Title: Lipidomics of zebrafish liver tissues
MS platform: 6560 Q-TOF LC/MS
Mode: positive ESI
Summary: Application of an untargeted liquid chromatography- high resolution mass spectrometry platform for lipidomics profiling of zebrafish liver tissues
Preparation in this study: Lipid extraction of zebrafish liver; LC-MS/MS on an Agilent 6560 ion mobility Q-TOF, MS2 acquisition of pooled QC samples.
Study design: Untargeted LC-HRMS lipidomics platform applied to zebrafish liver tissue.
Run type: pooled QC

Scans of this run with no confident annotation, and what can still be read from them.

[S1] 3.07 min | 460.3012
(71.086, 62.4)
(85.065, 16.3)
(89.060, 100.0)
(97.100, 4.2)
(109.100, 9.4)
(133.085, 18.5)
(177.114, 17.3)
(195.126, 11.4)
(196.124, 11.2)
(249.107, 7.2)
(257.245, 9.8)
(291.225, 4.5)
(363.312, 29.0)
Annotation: [M+NH4]+ of C20H42O8S; a weak lead is CCCCCCCCCCCCOCCOCCOCCOCCOS(=O)(=O)O or something close to it. Likely class: Organic sulfuric acids and derivatives. Confidence 0.64.
Structure candidates for C20H42O8S [M+NH4]+, most likely first: CCCCCCCCCCCCOCCOCCOCCOCCOS(=O)(=O)O (0.64); other (0.36)
Peaks: 71.086 = C5H11+; 85.065 = C5H9O+; 89.060 = C4H9O2+; 133.085 = C6H13O3+; 177.114 = C11H15NO+•; 195.126 = C11H17NO2+•; 196.124 = C15H16+•; 363.312 = C20H43O5+ loss of H3NO3S

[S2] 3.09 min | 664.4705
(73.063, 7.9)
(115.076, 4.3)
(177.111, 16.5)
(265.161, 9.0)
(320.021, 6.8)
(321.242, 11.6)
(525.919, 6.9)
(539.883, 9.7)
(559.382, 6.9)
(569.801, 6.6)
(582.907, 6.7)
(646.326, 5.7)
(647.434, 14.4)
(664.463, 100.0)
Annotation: Tentative composition C34H66NO11+. This scan alone may not settle the call.

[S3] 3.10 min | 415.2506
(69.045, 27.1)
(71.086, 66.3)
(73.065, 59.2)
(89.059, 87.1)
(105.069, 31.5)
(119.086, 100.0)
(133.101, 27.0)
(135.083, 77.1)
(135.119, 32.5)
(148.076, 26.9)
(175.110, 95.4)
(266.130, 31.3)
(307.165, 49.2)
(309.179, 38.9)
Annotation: Tentative composition C25H35O5+. Much of the strong signal is not assigned to this ion.
